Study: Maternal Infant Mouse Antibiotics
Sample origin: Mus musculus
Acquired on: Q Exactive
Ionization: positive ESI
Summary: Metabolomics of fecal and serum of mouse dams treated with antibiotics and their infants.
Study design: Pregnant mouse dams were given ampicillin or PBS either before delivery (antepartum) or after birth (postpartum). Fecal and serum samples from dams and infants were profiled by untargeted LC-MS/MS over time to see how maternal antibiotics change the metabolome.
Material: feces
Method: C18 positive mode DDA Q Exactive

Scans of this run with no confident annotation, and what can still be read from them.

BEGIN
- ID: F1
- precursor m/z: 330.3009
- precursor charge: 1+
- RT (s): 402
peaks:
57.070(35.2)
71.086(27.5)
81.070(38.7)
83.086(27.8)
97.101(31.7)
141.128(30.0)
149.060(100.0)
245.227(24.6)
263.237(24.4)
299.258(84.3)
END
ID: Composition C19H40NO3+; not identified further. Likely class: Fatty Acyls. Confidence 1.00.
Annotated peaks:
- 299.258 = C18H35O3+ loss of CH5N
- 263.237 = C18H31O+ loss of CH9NO2
- 245.227 = C18H29+ loss of CH11NO3
- 141.128 = C9H17O+ loss of C10H23NO2
- 97.101 = C7H13+
- 83.086 = C6H11+
- 81.070 = C6H9+
- 71.086 = C5H11+
- 57.070 = C4H9+

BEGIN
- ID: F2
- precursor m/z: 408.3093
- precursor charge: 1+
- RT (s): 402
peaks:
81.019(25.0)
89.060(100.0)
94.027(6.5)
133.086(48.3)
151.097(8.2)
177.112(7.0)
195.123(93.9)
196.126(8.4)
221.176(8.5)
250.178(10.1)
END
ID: Best ion formula, uncertain: C22H43NNaO4+. Confidence 0.67.
Annotated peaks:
- 250.178 = C13H25NNaO2+ loss of C9H18O2
- 221.176 = C11H25O4+ loss of C11H18NNa
- 151.097 = C6H15O4+
- 94.027 = C3H5NNaO+
- 81.019 = CH5O4+

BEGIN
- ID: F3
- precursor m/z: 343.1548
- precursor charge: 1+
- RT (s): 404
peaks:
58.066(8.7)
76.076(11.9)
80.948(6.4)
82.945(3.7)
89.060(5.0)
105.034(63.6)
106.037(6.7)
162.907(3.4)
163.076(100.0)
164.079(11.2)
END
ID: [M+H]+ of C20H22O5; best candidate, uncertain: Di(propylene glycol) dibenzoate, CC(COCC(C)OC(=O)c1ccccc1)OC(=O)c1ccccc1. Confidence 0.59.
Annotated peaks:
- 163.076 = C10H11O2+ loss of C10H12O3
- 105.034 = C7H5O+
Possible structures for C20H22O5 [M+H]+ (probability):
- 0.59 Di(propylene glycol) dibenzoate, CC(COCC(C)OC(=O)c1ccccc1)OC(=O)c1ccccc1
- 0.11 2-(2-benzoyloxypropoxy)propyl benzoate, CC(COC(=O)c1ccccc1)OCC(C)OC(=O)c1ccccc1
- 0.10 3-(3-benzoyloxypropoxy)propyl benzoate, O=C(OCCCOCCCOC(=O)c1ccccc1)c1ccccc1
- 0.09 2-(1-benzoyloxypropan-2-yloxy)propyl benzoate, CC(COC(=O)c1ccccc1)OC(C)COC(=O)c1ccccc1
- 0.11 not listed

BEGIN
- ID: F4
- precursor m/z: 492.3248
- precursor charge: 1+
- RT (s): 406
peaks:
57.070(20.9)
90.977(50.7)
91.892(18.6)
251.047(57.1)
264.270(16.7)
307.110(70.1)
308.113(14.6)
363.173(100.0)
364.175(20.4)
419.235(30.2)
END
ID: [M+NH4]+ of C28H43O4P; a weak lead is bis(2,4-ditert-butylphenyl) hydrogen phosphate, CC(C)(C)c1ccc(OP(=O)(O)Oc2ccc(C(C)(C)C)cc2C(C)(C)C)c(C(C)(C)C)c1 or something close to it. Likely class: Organic phosphoric acids and derivatives. Confidence 0.51.
Annotated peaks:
- 419.235 = C24H36O4P+ loss of C4H11N
- 363.173 = C20H28O4P+ loss of C8H19N
- 307.110 = C16H20O4P+ loss of C12H27N
- 264.270 = C18H34N+
- 251.047 = C12H12O4P+
- 57.070 = C4H9+
Possible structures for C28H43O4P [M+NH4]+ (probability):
- 0.48 bis(2,4-ditert-butylphenyl) hydrogen phosphate, CC(C)(C)c1ccc(OP(=O)(O)Oc2ccc(C(C)(C)C)cc2C(C)(C)C)c(C(C)(C)C)c1
- 0.04 bis(2,6-ditert-butylphenyl) hydrogen phosphate, CC(C)(C)c1cccc(C(C)(C)C)c1OP(=O)(O)Oc1c(C(C)(C)C)cccc1C(C)(C)C
- 0.03 bis(3,5-ditert-butylphenyl) hydrogen phosphate, CC(C)(C)c1cc(OP(=O)(O)Oc2cc(C(C)(C)C)cc(C(C)(C)C)c2)cc(C(C)(C)C)c1
- 0.45 not listed

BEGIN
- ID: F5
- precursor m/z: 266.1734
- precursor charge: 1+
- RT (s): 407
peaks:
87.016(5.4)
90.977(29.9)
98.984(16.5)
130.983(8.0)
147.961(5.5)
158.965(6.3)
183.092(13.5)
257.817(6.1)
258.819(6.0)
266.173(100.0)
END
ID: Composition C13H25NNaO3+; not identified further. Another ion of the same compound would help confirm this.

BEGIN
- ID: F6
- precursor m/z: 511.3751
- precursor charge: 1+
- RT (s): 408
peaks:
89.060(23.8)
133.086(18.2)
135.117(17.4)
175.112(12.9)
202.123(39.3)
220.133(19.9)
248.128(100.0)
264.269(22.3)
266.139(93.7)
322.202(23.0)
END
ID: Best ion formula, uncertain: C28H51N2O6+. Another ion of the same compound would help confirm this. Confidence 0.57.
Annotated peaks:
- 322.202 = C18H28NO4+ loss of C10H23NO2
- 266.139 = C14H20NO4+
- 264.269 = C18H34N+
- 248.128 = C14H18NO3+
- 220.133 = C13H18NO2+
- 202.123 = C13H16NO+
- 175.112 = C12H15O+
- 135.117 = C10H15+

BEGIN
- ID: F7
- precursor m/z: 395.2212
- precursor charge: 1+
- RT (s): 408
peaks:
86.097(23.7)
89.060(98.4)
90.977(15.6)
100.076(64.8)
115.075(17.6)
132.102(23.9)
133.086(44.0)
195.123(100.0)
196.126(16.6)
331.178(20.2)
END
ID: Small ions: 133.086 C6H13O3+, 132.102 C6H14NO2+, 115.075 C6H11O2+, 100.076 C5H10NO+, 89.060 C4H9O2+, 86.097 C5H12N+.

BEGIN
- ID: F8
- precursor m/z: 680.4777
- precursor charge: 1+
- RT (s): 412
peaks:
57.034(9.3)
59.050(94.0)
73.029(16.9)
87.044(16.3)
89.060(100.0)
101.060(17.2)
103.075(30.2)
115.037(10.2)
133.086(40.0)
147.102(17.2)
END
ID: Formula candidates: C35H70NO9S+ (90% of fragment height). Assuming C35H70NO9S+: main product ions: 147.102 C7H15O3+, 103.075 C5H11O2+, 101.060 C5H9O2+, 87.044 C4H7O2+, 73.029 C3H5O2+, 59.050 C3H7O+, 57.034 C3H5O+.

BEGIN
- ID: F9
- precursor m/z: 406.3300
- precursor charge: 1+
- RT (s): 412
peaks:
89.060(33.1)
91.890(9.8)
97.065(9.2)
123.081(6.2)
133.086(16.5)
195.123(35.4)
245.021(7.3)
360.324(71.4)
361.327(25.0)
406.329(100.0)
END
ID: Ion C23H45NNaO3+, likely [M+Na]+ of C23H45NO3; structure open. Another ion of the same compound would help confirm this. Confidence 0.89.
Annotated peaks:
- 406.329 = C23H45NNaO3+ (precursor)
- 360.324 = C22H43NNaO+ loss of CH2O2
- 123.081 = C8H11O+
- 97.065 = C6H9O+

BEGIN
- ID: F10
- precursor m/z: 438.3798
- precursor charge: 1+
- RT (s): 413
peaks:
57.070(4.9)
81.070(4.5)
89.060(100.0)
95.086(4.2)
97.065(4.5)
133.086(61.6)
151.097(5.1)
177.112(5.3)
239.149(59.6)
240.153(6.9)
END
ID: Ion C23H52NO6+, likely [M+NH4]+ of C23H48O6; structure open. Likely class: Organooxygen compounds. Confidence 0.89.
Annotated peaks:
- 239.149 = C10H23O6+ loss of C13H29N
- 151.097 = C6H15O4+
- 97.065 = C6H9O+
- 95.086 = C7H11+
- 81.070 = C6H9+
- 57.070 = C4H9+
Possible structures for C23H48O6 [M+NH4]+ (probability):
- 0.13 2-[2-[2-[2-(2-tridecoxyethoxy)ethoxy]ethoxy]ethoxy]ethanol, CCCCCCCCCCCCCOCCOCCOCCOCCOCCO
- 0.08 CCCCCCCCCCCC(C)OCCOCCOCCOCCOCCO (in silico)
- 0.03 CCCCCCCC(CCCCC)OCCOCCOCCOCCOCCO
- 0.76 not listed

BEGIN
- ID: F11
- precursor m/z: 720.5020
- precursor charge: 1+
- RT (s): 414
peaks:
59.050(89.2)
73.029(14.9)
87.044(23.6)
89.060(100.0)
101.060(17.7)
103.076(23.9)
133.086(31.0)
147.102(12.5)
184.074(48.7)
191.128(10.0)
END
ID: Small ions: 147.102 C7H15O3+, 133.086 C6H13O3+, 103.076 C5H11O2+, 101.060 C5H9O2+, 89.060 C4H9O2+, 87.044 C4H7O2+, 73.029 C3H5O2+, 59.050 C3H7O+.

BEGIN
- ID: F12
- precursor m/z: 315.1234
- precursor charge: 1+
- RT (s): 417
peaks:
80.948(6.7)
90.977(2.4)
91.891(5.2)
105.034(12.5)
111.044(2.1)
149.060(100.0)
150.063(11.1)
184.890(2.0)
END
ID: Best ion formula, uncertain: C18H19O5+. Another ion of the same compound would help confirm this. Confidence 0.73.
Annotated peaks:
- 149.060 = C9H9O2+ loss of C9H10O3
- 105.034 = C7H5O+

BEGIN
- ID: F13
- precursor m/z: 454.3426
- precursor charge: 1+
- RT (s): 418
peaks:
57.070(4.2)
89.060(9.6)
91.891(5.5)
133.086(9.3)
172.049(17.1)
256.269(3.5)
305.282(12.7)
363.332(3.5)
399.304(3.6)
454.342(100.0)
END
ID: Small ions: 133.086 C6H13O3+, 89.060 C4H9O2+, 57.070 C4H9+.

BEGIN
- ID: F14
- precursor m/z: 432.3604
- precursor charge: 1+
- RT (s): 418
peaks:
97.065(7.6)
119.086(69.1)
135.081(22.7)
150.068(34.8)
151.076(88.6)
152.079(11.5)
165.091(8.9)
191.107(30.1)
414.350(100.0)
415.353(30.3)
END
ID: Formula candidates: C24H51NO3P+ (87% of fragment height); C26H46N3O2+ (84% of fragment height). Precursor loses H2O to 414.350. Small ions: 165.091 C10H13O2+, 151.076 C9H11O2+, 135.081 C9H11O+, 119.086 C9H11+, 97.065 C6H9O+.

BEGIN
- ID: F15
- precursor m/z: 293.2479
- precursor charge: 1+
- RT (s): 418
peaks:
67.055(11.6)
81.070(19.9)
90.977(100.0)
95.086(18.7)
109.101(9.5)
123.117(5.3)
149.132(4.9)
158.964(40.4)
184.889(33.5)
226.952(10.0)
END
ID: Composition C19H33O2+; not identified further. Some main peaks are unassigned, so the spectrum may be mixed.

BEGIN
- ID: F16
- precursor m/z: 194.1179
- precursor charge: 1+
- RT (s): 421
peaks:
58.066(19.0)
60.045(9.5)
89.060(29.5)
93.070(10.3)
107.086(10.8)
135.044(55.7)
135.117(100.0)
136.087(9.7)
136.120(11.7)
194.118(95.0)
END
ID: Best ion formula, uncertain: C11H16NO2+. A better scan would help confirm this. Confidence 0.78.
Annotated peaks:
- 194.118 = C11H16NO2+ (precursor)
- 135.117 = C10H15+ loss of CHNO2
- 135.044 = C8H7O2+ loss of C3H9N
- 107.086 = C8H11+ loss of C3H5NO2
- 93.070 = C7H9+ loss of C4H7NO2
- 60.045 = C2H6NO+ loss of C9H10O
- 58.066 = C3H8N+ loss of C8H8O2
Possible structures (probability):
- 0.24 (3-carboxyphenyl)methyl-trimethylazanium, C[N+](C)(C)Cc1cccc(C(=O)O)c1 as [M]+
- 0.13 (4-carboxyphenyl)methyl-trimethylazanium, C[N+](C)(C)Cc1ccc(C(=O)O)cc1 as [M]+
- 0.05 1,3-Benzodioxolylbutanamine, CCC(N)Cc1ccc2c(c1)OCO2 as [M+H]+
- 0.58 not listed

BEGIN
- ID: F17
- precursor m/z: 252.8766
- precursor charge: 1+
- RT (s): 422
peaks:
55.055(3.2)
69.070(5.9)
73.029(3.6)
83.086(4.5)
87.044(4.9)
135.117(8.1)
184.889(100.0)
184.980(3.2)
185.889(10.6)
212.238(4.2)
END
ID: Not annotated.

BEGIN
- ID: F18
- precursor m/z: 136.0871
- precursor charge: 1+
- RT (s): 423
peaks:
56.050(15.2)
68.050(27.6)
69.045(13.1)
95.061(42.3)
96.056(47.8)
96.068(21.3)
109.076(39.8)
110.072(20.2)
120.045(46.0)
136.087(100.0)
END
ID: Best ion formula, uncertain: C7H10N3+. Confidence 0.82.
Annotated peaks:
- 136.087 = C7H10N3+ (precursor)
- 110.072 = C5H8N3+ loss of C2H2
- 109.076 = C6H9N2+ loss of HCN
- 96.056 = C4H6N3+ loss of C3H4
- 95.061 = C5H7N2+ loss of C2H3N
- 69.045 = C3H5N2+ loss of C4H5N
- 68.050 = C4H6N+ loss of C3H4N2
- 56.050 = C3H6N+ loss of C4H4N2

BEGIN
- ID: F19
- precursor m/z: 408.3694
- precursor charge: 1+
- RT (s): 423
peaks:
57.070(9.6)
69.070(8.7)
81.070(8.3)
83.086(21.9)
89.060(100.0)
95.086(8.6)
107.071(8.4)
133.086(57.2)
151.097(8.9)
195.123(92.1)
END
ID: [M+NH4]+ of C22H46O5; a weak lead is 2-[2-[2-(2-tetradecoxyethoxy)ethoxy]ethoxy]ethanol, CCCCCCCCCCCCCCOCCOCCOCCOCCO or something close to it. Likely class: Organooxygen compounds. Confidence 0.62.
Annotated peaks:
- 195.123 = C8H19O5+
- 151.097 = C6H15O4+
- 107.071 = C4H11O3+
- 95.086 = C7H11+
- 83.086 = C6H11+
- 81.070 = C6H9+
- 69.070 = C5H9+
- 57.070 = C4H9+
Possible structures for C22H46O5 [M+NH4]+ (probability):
- 0.62 2-[2-[2-(2-tetradecoxyethoxy)ethoxy]ethoxy]ethanol, CCCCCCCCCCCCCCOCCOCCOCCOCCO
- 0.38 not listed

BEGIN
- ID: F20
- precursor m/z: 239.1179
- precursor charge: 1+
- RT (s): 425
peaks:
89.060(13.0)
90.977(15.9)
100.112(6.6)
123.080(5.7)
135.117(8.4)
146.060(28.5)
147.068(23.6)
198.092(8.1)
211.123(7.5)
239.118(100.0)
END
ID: Ion C15H15N2O+, likely [M+H]+ of C15H14N2O; structure open. A better scan would help confirm this. Confidence 0.77.
Annotated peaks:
- 239.118 = C15H15N2O+ (precursor)
- 211.123 = C14H15N2+ loss of CO
- 198.092 = C13H12NO+ loss of C2H3N
- 147.068 = C9H9NO+•
- 146.060 = C9H8NO+ loss of C6H7N
- 123.080 = C8H11O+ loss of C7H4N2

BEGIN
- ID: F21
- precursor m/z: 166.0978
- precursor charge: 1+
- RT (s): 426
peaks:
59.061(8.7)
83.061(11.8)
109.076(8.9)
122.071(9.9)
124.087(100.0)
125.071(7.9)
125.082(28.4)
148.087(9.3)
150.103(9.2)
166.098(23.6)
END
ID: Ion C8H12N3O+, likely [M+H]+ of C8H11N3O; structure open. Confidence 0.88.
Annotated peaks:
- 166.098 = C8H12N3O+ (precursor)
- 148.087 = C8H10N3+ loss of H2O
- 125.071 = C6H9N2O+ loss of C2H3N
- 124.087 = C6H10N3+ loss of C2H2O
- 122.071 = C6H8N3+ loss of C2H4O
- 109.076 = C6H9N2+ loss of C2H3NO
- 83.061 = C4H7N2+ loss of C4H5NO
- 59.061 = C2H7N2+ loss of C6H5NO
Possible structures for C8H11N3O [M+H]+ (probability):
- 0.09 N-(2,5-dimethylpyrimidin-4-yl)acetamide, CC(=O)Nc1nc(C)ncc1C (in silico)
- 0.04 CC(=O)Nc1cnc(C)nc1C (in silico)
- 0.04 CC(=O)Nc1nc(C)cnc1C (in silico)
- 0.83 not listed

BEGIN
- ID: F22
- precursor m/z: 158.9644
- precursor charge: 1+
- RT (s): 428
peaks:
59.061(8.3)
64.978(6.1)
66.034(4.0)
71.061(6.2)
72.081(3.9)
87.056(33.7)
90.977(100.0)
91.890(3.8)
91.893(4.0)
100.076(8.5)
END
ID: No confident match or formula.

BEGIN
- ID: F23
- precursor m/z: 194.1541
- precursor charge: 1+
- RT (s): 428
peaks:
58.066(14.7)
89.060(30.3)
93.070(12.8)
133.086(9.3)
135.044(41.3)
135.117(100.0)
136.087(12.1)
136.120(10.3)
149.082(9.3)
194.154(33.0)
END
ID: Ion C12H20NO+, likely [M+H]+ of C12H19NO; structure open. A better scan would help confirm this. Confidence 0.83.
Annotated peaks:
- 194.154 = C12H20NO+ (precursor)
- 135.117 = C10H15+ loss of C2H5NO
- 93.070 = C7H9+ loss of C5H11NO
- 58.066 = C3H8N+ loss of C9H12O

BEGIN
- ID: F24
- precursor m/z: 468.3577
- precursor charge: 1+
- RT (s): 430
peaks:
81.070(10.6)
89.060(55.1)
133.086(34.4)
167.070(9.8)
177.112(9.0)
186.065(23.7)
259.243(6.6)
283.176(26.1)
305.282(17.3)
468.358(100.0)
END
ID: Small ions: 133.086 C6H13O3+, 89.060 C4H9O2+, 81.070 C6H9+.

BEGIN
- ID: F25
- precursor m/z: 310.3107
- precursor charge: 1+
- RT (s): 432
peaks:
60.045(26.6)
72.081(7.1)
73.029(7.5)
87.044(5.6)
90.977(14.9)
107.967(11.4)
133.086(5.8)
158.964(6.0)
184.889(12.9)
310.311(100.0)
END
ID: Best ion formula, uncertain: C20H40NO+. A better scan would help confirm this.

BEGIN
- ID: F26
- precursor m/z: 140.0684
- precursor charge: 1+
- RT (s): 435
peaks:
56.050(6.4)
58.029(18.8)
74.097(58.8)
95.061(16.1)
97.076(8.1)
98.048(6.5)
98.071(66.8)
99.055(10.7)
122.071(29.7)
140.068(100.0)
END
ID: Composition C5H11NNaO2+; not identified further. Another ion of the same compound would help confirm this.

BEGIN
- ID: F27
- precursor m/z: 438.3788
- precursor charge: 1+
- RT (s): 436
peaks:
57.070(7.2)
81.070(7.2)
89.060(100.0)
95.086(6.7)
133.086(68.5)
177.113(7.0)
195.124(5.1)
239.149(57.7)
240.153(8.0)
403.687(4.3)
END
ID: Ion C23H52NO6+, likely [M+NH4]+ of C23H48O6; structure open. Likely class: Organooxygen compounds. Confidence 0.89.
Annotated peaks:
- 239.149 = C10H23O6+ loss of C13H29N
- 195.124 = C8H19O5+
- 95.086 = C7H11+
- 81.070 = C6H9+
- 57.070 = C4H9+
Possible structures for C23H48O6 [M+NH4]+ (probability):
- 0.13 2-[2-[2-[2-(2-tridecoxyethoxy)ethoxy]ethoxy]ethoxy]ethanol, CCCCCCCCCCCCCOCCOCCOCCOCCOCCO
- 0.08 CCCCCCCCCCCC(C)OCCOCCOCCOCCOCCO (in silico)
- 0.03 CCCCCCCC(CCCCC)OCCOCCOCCOCCOCCO
- 0.76 not listed

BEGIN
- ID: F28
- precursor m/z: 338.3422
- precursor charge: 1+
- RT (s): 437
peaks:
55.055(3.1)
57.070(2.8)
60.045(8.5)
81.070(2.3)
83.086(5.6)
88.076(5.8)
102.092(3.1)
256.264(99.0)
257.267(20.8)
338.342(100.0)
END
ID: Likely N-cyclohexylhexadecanamide, CCCCCCCCCCCCCCCC(=O)NC1CCCCC1 or a close isomer (C22H43NO, [M+H]+). Likely class: Fatty Acyls. Confidence 0.73.
Annotated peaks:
- 338.342 = C22H44NO+ (precursor)
- 256.264 = C16H34NO+ loss of C6H10
- 88.076 = C4H10NO+
- 83.086 = C6H11+
- 60.045 = C2H6NO+
Possible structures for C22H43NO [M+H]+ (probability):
- 0.73 N-cyclohexylhexadecanamide, CCCCCCCCCCCCCCCC(=O)NC1CCCCC1
- 0.27 not listed

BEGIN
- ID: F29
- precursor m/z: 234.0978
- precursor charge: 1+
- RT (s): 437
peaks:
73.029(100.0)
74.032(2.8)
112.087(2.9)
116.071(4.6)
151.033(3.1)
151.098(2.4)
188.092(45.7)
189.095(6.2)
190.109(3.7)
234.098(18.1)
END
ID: Ion C9H16NO6+, likely [M+H]+ of C9H15NO6; structure open. Likely class: Carboxylic acids and derivatives. A better scan would help confirm this. Confidence 0.81.
Annotated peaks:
- 234.098 = C9H16NO6+ (precursor)
- 188.092 = C8H14NO4+ loss of CH2O2
- 116.071 = C5H10NO2+ loss of C4H6O4
- 73.029 = C3H5O2+ loss of C6H11NO4
Possible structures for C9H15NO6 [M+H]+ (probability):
- 0.41 2-[bis(2-formyloxyethyl)amino]ethyl formate, O=COCCN(CCOC=O)CCOC=O
- 0.04 3-[bis(2-formyloxyethyl)amino]propanoic acid, O=COCCN(CCOC=O)CCC(=O)O
- 0.55 not listed

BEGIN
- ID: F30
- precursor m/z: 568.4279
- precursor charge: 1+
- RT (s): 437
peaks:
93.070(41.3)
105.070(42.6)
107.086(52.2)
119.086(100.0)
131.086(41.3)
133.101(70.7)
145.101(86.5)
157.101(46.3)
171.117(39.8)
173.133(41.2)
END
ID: Small ions: 173.133 C13H17+, 171.117 C13H15+, 157.101 C12H13+, 145.101 C11H13+, 133.101 C10H13+, 131.086 C10H11+, 119.086 C9H11+, 107.086 C8H11+, 105.070 C8H9+, 93.070 C7H9+.

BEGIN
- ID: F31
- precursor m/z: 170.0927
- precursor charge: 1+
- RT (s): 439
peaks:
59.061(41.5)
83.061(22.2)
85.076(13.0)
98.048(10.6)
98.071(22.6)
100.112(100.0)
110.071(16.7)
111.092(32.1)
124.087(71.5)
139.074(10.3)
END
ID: Ion C7H12N3O2+, likely [M+H]+ of C7H11N3O2; structure open. Confidence 0.78.
Annotated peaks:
- 139.074 = C6H9N3O+•
- 124.087 = C6H10N3+ loss of CH2O2
- 111.092 = C6H11N2+ loss of CHNO2
- 110.071 = C5H8N3+ loss of C2H4O2
- 98.071 = C4H8N3+ loss of C3H4O2
- 85.076 = C4H9N2+ loss of C3H3NO2
- 83.061 = C4H7N2+ loss of C3H5NO2
- 59.061 = C2H7N2+ loss of C5H5NO2
Possible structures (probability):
- 0.06 1-Methyl-L-histidine, Cn1cnc(CC(N)C(=O)O)c1 as [M+H]+
- 0.06 3-methylhistidine, C[n+]1c[nH]cc1CC(N)C(=O)O as [M+H]+
- 0.04 2-(1H-imidazol-5-ylmethylamino)propanoic acid, CC(NCc1cnc[nH]1)C(=O)O as [M+H]+
- 0.84 not listed

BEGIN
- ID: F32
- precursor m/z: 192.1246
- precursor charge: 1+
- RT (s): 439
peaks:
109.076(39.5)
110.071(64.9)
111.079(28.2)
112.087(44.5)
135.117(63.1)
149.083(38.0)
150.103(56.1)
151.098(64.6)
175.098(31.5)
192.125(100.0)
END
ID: Best ion formula, uncertain: C9H14N5+. Confidence 0.88.
Annotated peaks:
- 192.125 = C9H14N5+ (precursor)
- 175.098 = C9H11N4+ loss of NH3
- 151.098 = C7H11N4+ loss of C2H3N
- 150.103 = C8H12N3+ loss of CH2N2
- 149.083 = C7H9N4+ loss of C2H5N
- 112.087 = C5H10N3+ loss of C4H4N2
- 110.071 = C5H8N3+ loss of C4H6N2
- 109.076 = C6H9N2+ loss of C3H5N3

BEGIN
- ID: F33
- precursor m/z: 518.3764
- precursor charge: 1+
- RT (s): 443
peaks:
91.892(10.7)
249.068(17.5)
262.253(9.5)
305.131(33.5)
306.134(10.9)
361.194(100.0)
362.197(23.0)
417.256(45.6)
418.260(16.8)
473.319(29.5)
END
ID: Formula candidates: C31H53NO3P+ (51% of fragment height). Precursor loses C2H7N to 473.319.

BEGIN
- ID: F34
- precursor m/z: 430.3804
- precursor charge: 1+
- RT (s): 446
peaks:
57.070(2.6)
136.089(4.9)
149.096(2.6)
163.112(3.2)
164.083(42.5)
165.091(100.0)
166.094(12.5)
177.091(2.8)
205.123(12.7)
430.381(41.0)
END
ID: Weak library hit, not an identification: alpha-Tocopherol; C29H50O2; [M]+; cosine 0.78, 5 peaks. Small ions: 165.091 C10H13O2+.
